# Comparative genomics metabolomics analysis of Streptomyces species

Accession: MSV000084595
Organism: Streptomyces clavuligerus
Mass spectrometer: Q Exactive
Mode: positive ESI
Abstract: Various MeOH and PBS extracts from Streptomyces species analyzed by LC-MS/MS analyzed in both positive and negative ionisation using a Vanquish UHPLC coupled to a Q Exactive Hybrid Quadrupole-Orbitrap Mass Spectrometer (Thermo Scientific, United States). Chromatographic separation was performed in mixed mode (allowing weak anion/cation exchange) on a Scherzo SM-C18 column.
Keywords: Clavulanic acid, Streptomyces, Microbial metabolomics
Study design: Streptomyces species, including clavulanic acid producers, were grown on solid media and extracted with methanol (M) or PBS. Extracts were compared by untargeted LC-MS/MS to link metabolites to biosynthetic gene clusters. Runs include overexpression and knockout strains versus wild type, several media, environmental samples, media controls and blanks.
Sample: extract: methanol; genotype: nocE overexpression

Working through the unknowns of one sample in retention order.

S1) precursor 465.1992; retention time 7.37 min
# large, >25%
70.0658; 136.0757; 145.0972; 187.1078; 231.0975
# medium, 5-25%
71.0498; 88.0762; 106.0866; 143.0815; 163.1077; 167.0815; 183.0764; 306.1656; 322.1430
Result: Ion formula probably C21H29N4O8+. This spectrum alone may not be enough to confirm it.
Assigned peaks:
70.0658 C4H8N+
71.0498 C4H7O+
88.0762 C4H10NO+
106.0866 C4H12NO2+
136.0757 C8H10NO+
143.0815 C6H11N2O2+
145.0972 C6H13N2O2+
163.1077 C6H15N2O3+
167.0815 C8H11N2O2+
183.0764 C8H11N2O3+
187.1078 C8H15N2O3+
231.0975 C9H15N2O5+
322.1430 C18H18N4O2+•

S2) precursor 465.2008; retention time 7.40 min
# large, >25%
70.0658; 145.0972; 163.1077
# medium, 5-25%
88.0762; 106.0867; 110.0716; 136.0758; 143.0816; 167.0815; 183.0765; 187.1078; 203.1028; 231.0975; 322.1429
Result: By mass alone: 167.0815 C8H11N2O2+, 163.1077 C6H15N2O3+, 145.0972 C6H13N2O2+, 143.0816 C6H11N2O2+, 136.0758 C8H10NO+, 110.0716 C5H8N3+, 106.0867 C4H12NO2+, 88.0762 C4H10NO+, 70.0658 C4H8N+. Possible markers: 136.0758 (tyrosine immonium), 110.0716 (histidine immonium), 70.0658 (proline immonium). No formula scored well. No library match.

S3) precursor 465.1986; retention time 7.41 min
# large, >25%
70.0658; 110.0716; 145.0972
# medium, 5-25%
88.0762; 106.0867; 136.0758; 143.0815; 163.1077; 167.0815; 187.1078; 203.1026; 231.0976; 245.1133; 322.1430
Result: Ion formula probably C21H29N4O8+. This spectrum alone may not be enough to confirm it.
Assigned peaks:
70.0658 C4H8N+
88.0762 C4H10NO+
106.0867 C4H12NO2+
110.0716 C5H8N3+
136.0758 C8H10NO+
143.0815 C6H11N2O2+
145.0972 C6H13N2O2+
163.1077 C6H15N2O3+
167.0815 C8H11N2O2+
187.1078 C8H15N2O3+
203.1026 C8H15N2O4+
231.0976 C9H15N2O5+
245.1133 C10H17N2O5+
322.1430 C18H18N4O2+•

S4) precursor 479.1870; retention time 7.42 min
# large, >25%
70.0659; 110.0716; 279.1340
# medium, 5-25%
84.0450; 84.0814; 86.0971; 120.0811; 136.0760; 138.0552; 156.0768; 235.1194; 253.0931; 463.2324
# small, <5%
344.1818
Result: [M+H-H2O]+ of C19H32N2O13; probably (NAG)(NAM)-None, CC(=O)NC1C(OC2C(CO)OC(O)C(NC(C)=O)C2OC(C)C(=O)O)OC(CO)C(O)C1O or a near isomer. A better scan would help confirm this.
Possible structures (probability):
(NAG)(NAM)-None, CC(=O)NC1C(OC2C(CO)OC(O)C(NC(C)=O)C2OC(C)C(=O)O)OC(CO)C(O)C1O as [M+H-H2O]+ (13%)
(NAG)(anNAM)-None, CC(=O)NC1C(OC2C3COC(O3)C(NC(C)=O)C2OC(C)C(=O)O)OC(CO)C(O)C1O as [M+H]+ (4%)
none of these (83%)
Assigned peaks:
70.0659 C4H8N+
84.0450 C4H6NO+
84.0814 C5H10N+
86.0971 C5H12N+
120.0811 C8H10N+
136.0760 C8H10NO+
138.0552 C7H8NO2+
253.0931 C9H17O8+
279.1340 C14H19N2O4+

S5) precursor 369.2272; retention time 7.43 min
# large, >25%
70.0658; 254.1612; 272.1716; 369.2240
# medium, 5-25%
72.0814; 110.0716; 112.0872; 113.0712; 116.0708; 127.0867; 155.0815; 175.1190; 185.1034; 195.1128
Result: By mass alone: 155.0815 C7H11N2O2+, 127.0867 C6H11N2O+, 116.0708 C5H10NO2+, 113.0712 C5H9N2O+, 112.0872 C5H10N3+, 110.0716 C5H8N3+, 72.0814 C4H10N+, 70.0658 C4H8N+. Possible markers: 70.0658 (proline immonium). No formula scored well. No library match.

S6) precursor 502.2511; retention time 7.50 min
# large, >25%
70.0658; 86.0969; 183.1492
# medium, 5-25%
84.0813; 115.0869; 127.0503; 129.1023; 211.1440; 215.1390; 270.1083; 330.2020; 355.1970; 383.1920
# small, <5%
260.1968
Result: Ion formula probably C21H36N5O9+. A better scan would help confirm this.
Assigned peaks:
70.0658 C4H8N+
84.0813 C5H10N+
86.0969 C5H12N+
115.0869 C5H11N2O+
127.0503 C5H7N2O2+
129.1023 C6H13N2O+
183.1492 C10H19N2O+
211.1440 C11H19N2O2+
215.1390 C10H19N2O3+
260.1968 C12H26N3O3+
270.1083 C11H16N3O5+
355.1970 C15H31O9+

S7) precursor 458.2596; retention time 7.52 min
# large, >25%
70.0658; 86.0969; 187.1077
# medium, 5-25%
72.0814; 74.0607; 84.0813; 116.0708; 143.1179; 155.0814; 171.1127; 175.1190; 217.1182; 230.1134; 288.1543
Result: Ion formula probably C20H36N5O7+. A better scan would help confirm this.
Assigned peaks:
70.0658 C4H8N+
72.0814 C4H10N+
74.0607 C3H8NO+
84.0813 C5H10N+
86.0969 C5H12N+
116.0708 C5H10NO2+
143.1179 C7H15N2O+
155.0814 C7H11N2O2+
171.1127 C8H15N2O2+
175.1190 C6H15N4O2+
187.1077 C8H15N2O3+
217.1182 C9H17N2O4+
230.1134 C9H16N3O4+

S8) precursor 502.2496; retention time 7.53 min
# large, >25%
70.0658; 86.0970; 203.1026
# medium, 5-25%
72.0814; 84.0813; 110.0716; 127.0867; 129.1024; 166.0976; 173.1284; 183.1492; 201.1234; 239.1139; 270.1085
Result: Ion formula probably C21H36N5O9+.
Assigned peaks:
70.0658 C4H8N+
72.0814 C4H10N+
84.0813 C5H10N+
86.0970 C5H12N+
110.0716 C5H8N3+
127.0867 C6H11N2O+
129.1024 C6H13N2O+
166.0976 C8H12N3O+
173.1284 C8H17N2O2+
183.1492 C10H19N2O+
201.1234 C9H17N2O3+
203.1026 C8H15N2O4+
270.1085 C11H16N3O5+

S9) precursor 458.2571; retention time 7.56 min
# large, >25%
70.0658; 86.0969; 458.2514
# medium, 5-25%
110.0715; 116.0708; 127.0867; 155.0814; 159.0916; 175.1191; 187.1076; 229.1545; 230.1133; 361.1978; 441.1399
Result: By mass alone: 159.0916 C10H11N2+, 155.0814 C7H11N2O2+, 127.0867 C6H11N2O+, 116.0708 C5H10NO2+, 110.0715 C5H8N3+, 86.0969 C5H12N+, 70.0658 C4H8N+. Possible markers: 159.0916 (tryptophan immonium), 86.0969 (leucine or isoleucine immonium), 70.0658 (proline immonium). No formula scored well. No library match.

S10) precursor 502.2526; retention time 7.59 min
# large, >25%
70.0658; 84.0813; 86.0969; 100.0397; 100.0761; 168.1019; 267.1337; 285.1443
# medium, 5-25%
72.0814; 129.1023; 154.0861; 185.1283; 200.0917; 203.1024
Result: By mass alone: 154.0861 C8H12NO2+, 129.1023 C6H13N2O+, 100.0761 C5H10NO+, 100.0397 C4H6NO2+, 86.0969 C5H12N+, 84.0813 C5H10N+, 72.0814 C4H10N+, 70.0658 C4H8N+. Possible markers: 86.0969 (leucine or isoleucine immonium), 84.0813 (lysine or pipecolate immonium), 70.0658 (proline immonium). No formula scored well. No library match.

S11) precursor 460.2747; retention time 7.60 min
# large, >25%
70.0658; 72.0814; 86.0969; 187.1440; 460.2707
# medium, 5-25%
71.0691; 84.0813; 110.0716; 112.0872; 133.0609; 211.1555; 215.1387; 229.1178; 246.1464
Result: By mass alone: 112.0872 C5H10N3+, 110.0716 C5H8N3+, 86.0969 C5H12N+, 84.0813 C5H10N+, 72.0814 C4H10N+, 70.0658 C4H8N+. Possible markers: 86.0969 (leucine or isoleucine immonium), 70.0658 (proline immonium). No formula scored well. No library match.

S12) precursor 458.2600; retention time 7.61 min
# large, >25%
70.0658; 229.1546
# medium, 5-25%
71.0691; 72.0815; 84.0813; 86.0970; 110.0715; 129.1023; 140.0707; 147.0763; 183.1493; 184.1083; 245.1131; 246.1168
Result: Ion C20H36N5O7+, likely [M+H]+ of C20H35N5O7; structure open.
Assigned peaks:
70.0658 C4H8N+
72.0815 C4H10N+
84.0813 C5H10N+
86.0970 C5H12N+
110.0715 C5H8N3+
129.1023 C6H13N2O+
140.0707 C7H10NO2+
147.0763 C5H11N2O3+
183.1493 C10H19N2O+
184.1083 C8H14N3O2+
229.1546 C11H21N2O3+
245.1131 C10H17N2O5+

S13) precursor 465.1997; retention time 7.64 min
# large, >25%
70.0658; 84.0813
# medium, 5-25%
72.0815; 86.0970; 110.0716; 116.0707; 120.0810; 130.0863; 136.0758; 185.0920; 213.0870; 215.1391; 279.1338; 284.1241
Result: By mass alone: 136.0758 C8H10NO+, 130.0863 C6H12NO2+, 120.0810 C8H10N+, 116.0707 C5H10NO2+, 110.0716 C5H8N3+, 86.0970 C5H12N+, 84.0813 C5H10N+, 72.0815 C4H10N+, 70.0658 C4H8N+. Possible markers: 120.0810 (phenylalanine immonium), 110.0716 (histidine immonium), 86.0970 (leucine or isoleucine immonium). No formula scored well. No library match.

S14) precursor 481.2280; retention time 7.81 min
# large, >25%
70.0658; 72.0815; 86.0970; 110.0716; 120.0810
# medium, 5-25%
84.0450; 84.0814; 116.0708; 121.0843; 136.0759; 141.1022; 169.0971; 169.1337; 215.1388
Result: Ion C22H33N4O8+, likely [M+H]+ of C22H32N4O8; structure open. A better scan would help confirm this.
Possible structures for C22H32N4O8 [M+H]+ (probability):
CC(C)CC(N)C(=O)NCC(=O)NC(CCC(=O)O)C(=O)NC(Cc1ccc(O)cc1)C(=O)O (in silico) (9%)
CCC(C)C(N)C(=O)NCC(=O)NC(CCC(=O)O)C(=O)NC(Cc1ccc(O)cc1)C(=O)O (in silico) (3%)
none of these (88%)
Assigned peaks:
70.0658 C4H8N+
72.0815 C4H10N+
84.0450 C4H6NO+
84.0814 C5H10N+
86.0970 C5H12N+
110.0716 C5H8N3+
116.0708 C5H10NO2+
120.0810 C8H10N+
136.0759 C8H10NO+
141.1022 C7H13N2O+
169.0971 C8H13N2O2+
169.1337 C9H17N2O+
215.1388 C10H19N2O3+

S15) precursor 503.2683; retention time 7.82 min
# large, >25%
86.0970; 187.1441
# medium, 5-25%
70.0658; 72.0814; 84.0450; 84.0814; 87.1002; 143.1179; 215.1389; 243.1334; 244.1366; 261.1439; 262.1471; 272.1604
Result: Ion C22H39N4O9+, likely [M+H]+ of C22H38N4O9; structure open.
Possible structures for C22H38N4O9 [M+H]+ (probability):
CC(C)CC(N)C(=O)NC(CCC(=O)O)C(=O)NC(CCC(=O)O)C(=O)NC(CC(C)C)C(=O)O (13%)
none of these (87%)
Assigned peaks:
70.0658 C4H8N+
72.0814 C4H10N+
84.0450 C4H6NO+
84.0814 C5H10N+
86.0970 C5H12N+
143.1179 C7H15N2O+
187.1441 C9H19N2O2+
215.1389 C10H19N2O3+
262.1471 C18H18N2+•
272.1604 C12H22N3O4+

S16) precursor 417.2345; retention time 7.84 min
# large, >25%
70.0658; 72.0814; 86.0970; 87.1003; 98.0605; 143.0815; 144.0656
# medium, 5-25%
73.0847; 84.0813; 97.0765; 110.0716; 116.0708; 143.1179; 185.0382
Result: Ion formula probably C18H33N4O7+. This spectrum alone may not be enough to confirm it.
Assigned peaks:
70.0658 C4H8N+
72.0814 C4H10N+
84.0813 C5H10N+
86.0970 C5H12N+
97.0765 C5H9N2+
98.0605 C5H8NO+
110.0716 C5H8N3+
116.0708 C5H10NO2+
143.0815 C6H11N2O2+
143.1179 C7H15N2O+
144.0656 C6H10NO3+

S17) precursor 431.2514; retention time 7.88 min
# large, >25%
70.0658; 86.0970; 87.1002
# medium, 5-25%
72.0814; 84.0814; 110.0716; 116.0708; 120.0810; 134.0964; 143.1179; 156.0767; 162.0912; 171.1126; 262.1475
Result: Ion formula probably C19H35N4O7+. A better scan would help confirm this.
Assigned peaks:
70.0658 C4H8N+
72.0814 C4H10N+
84.0814 C5H10N+
86.0970 C5H12N+
110.0716 C5H8N3+
116.0708 C5H10NO2+
120.0810 C8H10N+
134.0964 C9H12N+
143.1179 C7H15N2O+
156.0767 C6H10N3O2+
162.0912 C10H12NO+
171.1126 C8H15N2O2+

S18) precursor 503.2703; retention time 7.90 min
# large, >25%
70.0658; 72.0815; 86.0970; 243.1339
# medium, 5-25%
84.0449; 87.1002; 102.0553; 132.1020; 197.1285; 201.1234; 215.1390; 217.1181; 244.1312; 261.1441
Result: Ion C22H39N4O9+, likely [M+H]+ of C22H38N4O9; structure open.
Possible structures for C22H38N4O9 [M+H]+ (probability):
CC(C)CC(N)C(=O)NC(CCC(=O)O)C(=O)NC(CCC(=O)O)C(=O)NC(CC(C)C)C(=O)O (13%)
none of these (87%)
Assigned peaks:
70.0658 C4H8N+
72.0815 C4H10N+
84.0449 C4H6NO+
86.0970 C5H12N+
102.0553 C4H8NO2+
132.1020 C6H14NO2+
197.1285 C10H17N2O2+
201.1234 C9H17N2O3+
215.1390 C10H19N2O3+
217.1181 C9H17N2O4+
243.1339 C11H19N2O4+
261.1441 C11H21N2O5+

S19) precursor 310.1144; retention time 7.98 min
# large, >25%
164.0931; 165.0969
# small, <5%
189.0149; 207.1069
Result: Ion formula probably C12H16N5O5+.

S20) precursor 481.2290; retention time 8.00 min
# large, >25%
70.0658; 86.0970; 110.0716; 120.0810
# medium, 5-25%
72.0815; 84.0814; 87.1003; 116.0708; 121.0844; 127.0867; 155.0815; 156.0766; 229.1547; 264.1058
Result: Ion C22H33N4O8+, likely [M+H]+ of C22H32N4O8; structure open. A better scan would help confirm this.
Assigned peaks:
70.0658 C4H8N+
72.0815 C4H10N+
84.0814 C5H10N+
86.0970 C5H12N+
110.0716 C5H8N3+
116.0708 C5H10NO2+
120.0810 C8H10N+
127.0867 C6H11N2O+
155.0815 C7H11N2O2+
156.0766 C6H10N3O2+
229.1547 C11H21N2O3+

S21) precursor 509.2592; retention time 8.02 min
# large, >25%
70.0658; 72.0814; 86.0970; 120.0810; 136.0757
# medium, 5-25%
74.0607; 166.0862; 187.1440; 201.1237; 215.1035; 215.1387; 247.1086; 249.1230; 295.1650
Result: Ion formula probably C24H37N4O8+.
Assigned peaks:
70.0658 C4H8N+
72.0814 C4H10N+
74.0607 C3H8NO+
86.0970 C5H12N+
120.0810 C8H10N+
136.0757 C8H10NO+
166.0862 C9H12NO2+
187.1440 C9H19N2O2+
201.1237 C9H17N2O3+
215.1035 C9H15N2O4+
215.1387 C10H19N2O3+
247.1086 C13H15N2O3+
249.1230 C13H17N2O3+
295.1650 C15H23N2O4+

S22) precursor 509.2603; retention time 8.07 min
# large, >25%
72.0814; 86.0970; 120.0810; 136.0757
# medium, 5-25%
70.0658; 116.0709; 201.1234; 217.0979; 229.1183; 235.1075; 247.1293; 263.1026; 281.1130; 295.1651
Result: Ion C24H37N4O8+, likely [M+H]+ of C24H36N4O8; structure open. A better scan would help confirm this.
Assigned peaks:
70.0658 C4H8N+
72.0814 C4H10N+
86.0970 C5H12N+
116.0709 C5H10NO2+
120.0810 C8H10N+
136.0757 C8H10NO+
201.1234 C9H17N2O3+
217.0979 C12H13N2O2+
229.1183 C10H17N2O4+
235.1075 C12H15N2O3+
247.1293 C10H19N2O5+
263.1026 C13H15N2O4+
281.1130 C13H17N2O5+
295.1651 C15H23N2O4+

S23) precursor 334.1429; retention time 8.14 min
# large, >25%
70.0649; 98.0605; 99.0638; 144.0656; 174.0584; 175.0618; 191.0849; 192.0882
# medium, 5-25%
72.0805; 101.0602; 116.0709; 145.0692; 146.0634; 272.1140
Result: Ion C13H24N3O5S+, likely [M+H]+ of C13H23N3O5S; structure open. Class: Carboxylic acids and derivatives. A better scan would help confirm this.
Possible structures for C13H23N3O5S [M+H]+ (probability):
CC1(C)SC(CNC(=O)CCCC(N)C(=O)O)NC1C(=O)O (in silico) (16%)
none of these (84%)
Assigned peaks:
70.0649 C4H8N+
72.0805 C4H10N+
98.0605 C5H8NO+
101.0602 C5H9O2+
116.0709 C5H10NO2+
144.0656 C6H10NO3+
145.0692 C7H13OS+
146.0634 C6H12NOS+
174.0584 C7H12NO2S+
191.0849 C7H15N2O2S+

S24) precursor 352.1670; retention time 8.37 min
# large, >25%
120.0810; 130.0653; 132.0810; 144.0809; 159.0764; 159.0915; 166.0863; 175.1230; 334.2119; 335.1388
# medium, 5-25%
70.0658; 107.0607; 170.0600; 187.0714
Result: By mass alone: 159.0915 C10H11N2+, 159.0764 C6H11N2O3+, 144.0809 C10H10N+, 132.0810 C9H10N+, 130.0653 C9H8N+, 120.0810 C8H10N+, 107.0607 C6H7N2+, 70.0658 C4H8N+. Possible markers: 159.0915 (tryptophan immonium), 130.0653 (indole methylene), 120.0810 (phenylalanine immonium). No formula scored well. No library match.

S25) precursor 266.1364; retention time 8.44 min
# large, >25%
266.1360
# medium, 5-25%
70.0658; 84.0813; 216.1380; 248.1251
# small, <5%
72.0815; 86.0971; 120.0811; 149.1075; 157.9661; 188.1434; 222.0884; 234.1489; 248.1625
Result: By mass alone: 149.1075 C9H13N2+, 86.0971 C5H12N+, 84.0813 C5H10N+, 72.0815 C4H10N+, 70.0658 C4H8N+. Possible markers: 86.0971 (leucine or isoleucine immonium), 84.0813 (lysine or pipecolate immonium), 70.0658 (proline immonium). No formula scored well. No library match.

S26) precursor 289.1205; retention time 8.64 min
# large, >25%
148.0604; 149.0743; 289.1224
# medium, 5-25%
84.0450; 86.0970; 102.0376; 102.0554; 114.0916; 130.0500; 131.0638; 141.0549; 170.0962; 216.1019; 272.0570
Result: By mass alone: 141.0549 C7H9O3+, 130.0500 C5H8NO3+, 114.0916 C6H12NO+, 102.0554 C4H8NO2+, 86.0970 C5H12N+, 84.0450 C4H6NO+. Possible markers: 86.0970 (leucine or isoleucine immonium), 84.0450 (glutamate or glutamine fragment). No formula scored well. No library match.

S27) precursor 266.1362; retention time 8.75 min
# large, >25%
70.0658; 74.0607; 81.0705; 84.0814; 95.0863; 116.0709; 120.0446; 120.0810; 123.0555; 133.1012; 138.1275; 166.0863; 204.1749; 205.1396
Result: Ion formula probably C12H21NNaO4+. A better scan would help confirm this.
Assigned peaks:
70.0658 C4H8N+
74.0607 C3H8NO+
81.0705 C6H9+
84.0814 C5H10N+
95.0863 C7H11+
116.0709 C5H10NO2+
120.0446 C7H6NO+
120.0810 C8H10N+
133.1012 C10H13+
138.1275 C9H16N+
166.0863 C9H12NO2+

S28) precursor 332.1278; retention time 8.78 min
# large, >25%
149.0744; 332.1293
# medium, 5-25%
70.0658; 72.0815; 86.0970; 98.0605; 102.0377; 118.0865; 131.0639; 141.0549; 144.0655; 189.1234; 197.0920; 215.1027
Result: Ion formula probably C21H18NO3+. A better scan would help confirm this. Some main peaks are unassigned, so the spectrum may be mixed.

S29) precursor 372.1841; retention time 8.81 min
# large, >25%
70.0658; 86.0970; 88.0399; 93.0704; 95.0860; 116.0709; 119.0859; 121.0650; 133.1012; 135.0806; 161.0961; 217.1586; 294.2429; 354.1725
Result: Ion formula probably C18H30NO5S+. This ion alone may not settle the call.
Assigned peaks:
70.0658 C4H8N+
86.0970 C5H12N+
88.0399 C3H6NO2+
93.0704 C7H9+
95.0860 C7H11+
116.0709 C5H10NO2+
119.0859 C9H11+
121.0650 C8H9O+
133.1012 C10H13+
135.0806 C9H11O+
161.0961 C11H13O+
217.1586 C15H21O+
